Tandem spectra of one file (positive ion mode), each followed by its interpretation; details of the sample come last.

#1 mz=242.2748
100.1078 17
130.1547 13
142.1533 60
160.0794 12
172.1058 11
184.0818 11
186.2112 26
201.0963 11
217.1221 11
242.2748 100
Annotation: Neutral losses: C4H8 to 186.2112. No formula scored well. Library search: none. Retention 679 s.

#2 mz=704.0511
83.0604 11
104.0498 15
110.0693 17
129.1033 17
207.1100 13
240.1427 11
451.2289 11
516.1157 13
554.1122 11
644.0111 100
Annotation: No formula scored well. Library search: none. Retention 238 s.

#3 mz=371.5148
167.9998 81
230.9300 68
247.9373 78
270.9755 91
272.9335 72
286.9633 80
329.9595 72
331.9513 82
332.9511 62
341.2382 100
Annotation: Likely inorganic or metal-containing ion. Estimated probability 0.65. Retention 239 s.

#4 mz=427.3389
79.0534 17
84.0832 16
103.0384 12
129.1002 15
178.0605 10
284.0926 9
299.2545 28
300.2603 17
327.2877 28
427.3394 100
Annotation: No formula scored well. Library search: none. Retention 510 s.

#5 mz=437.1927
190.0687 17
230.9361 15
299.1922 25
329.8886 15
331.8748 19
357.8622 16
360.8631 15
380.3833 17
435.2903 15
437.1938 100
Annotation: Tentative composition C24H30NaO6+. Another ion of the same compound would help confirm this. Some main peaks are unassigned, so the spectrum may be mixed. Retention 352 s.

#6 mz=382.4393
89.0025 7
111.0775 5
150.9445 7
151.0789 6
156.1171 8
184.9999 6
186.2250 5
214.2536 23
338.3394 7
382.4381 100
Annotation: Tentative composition C26H56N+. This scan alone may not settle the call. Retention 498 s.

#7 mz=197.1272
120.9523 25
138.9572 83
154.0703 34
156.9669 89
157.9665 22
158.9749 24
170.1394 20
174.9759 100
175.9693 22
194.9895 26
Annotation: No formula scored well. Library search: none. Retention 158 s.

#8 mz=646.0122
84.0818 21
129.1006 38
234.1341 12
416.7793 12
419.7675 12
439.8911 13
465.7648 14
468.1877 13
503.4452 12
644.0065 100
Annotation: No formula scored well. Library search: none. Retention 238 s.

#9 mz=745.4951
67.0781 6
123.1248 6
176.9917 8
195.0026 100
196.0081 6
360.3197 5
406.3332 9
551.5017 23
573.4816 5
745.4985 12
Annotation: Tentative composition C38H75NaO10P+. Retention 510 s.
Fragment ions: 176.9917 C3H7NaO5P+; 195.0026 C3H9NaO6P+; 745.4985 C38H75NaO10P+ precursor

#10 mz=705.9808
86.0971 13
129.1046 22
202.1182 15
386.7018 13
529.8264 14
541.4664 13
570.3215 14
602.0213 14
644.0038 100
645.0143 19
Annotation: No formula scored well. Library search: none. Retention 256 s.

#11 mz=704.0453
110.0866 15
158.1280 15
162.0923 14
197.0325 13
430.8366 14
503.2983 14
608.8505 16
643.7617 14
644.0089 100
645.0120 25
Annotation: No formula scored well. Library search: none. Retention 288 s.

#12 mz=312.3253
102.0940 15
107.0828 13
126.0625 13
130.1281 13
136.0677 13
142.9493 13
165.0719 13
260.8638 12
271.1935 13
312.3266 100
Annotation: Tentative composition C20H42NO+. This spectrum alone may not be enough to confirm it. Some main peaks are unassigned, so the spectrum may be mixed. Retention 537 s.

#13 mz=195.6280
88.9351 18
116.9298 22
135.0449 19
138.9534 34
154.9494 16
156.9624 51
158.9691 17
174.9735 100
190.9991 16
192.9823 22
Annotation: Likely inorganic or metal-containing ion. Estimated probability 0.65. Retention 218 s.

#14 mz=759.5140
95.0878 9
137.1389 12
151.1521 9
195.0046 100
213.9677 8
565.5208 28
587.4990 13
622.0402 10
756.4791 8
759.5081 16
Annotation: C39H77NaO10P+; most likely C39H77O10P as [M+Na]+. No structure assigned. Class: Glycerophospholipids. Estimated probability 0.75. Retention 496 s.
Fragment ions: 565.5208 C36H69O4+; 759.5081 C39H77NaO10P+ precursor

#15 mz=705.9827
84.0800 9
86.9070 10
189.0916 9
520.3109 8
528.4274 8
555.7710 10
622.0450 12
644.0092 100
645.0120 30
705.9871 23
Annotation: No formula scored well. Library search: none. Retention 192 s.

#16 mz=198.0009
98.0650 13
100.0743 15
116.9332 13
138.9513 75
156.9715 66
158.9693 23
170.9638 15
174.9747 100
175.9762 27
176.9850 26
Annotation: Likely inorganic or metal-containing ion. Estimated probability 0.65. Retention 87 s.

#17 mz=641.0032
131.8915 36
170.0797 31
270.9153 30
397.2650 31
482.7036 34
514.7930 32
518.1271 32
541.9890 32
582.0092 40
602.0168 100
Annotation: Likely inorganic or metal-containing ion. Estimated probability 0.65. Retention 95 s.

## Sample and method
MS platform: maXis
Sample metadata: run type: blank; method: C18 reversed phase, positive mode, maXis Impact
Data set: Metabolome vs Metagenome Project
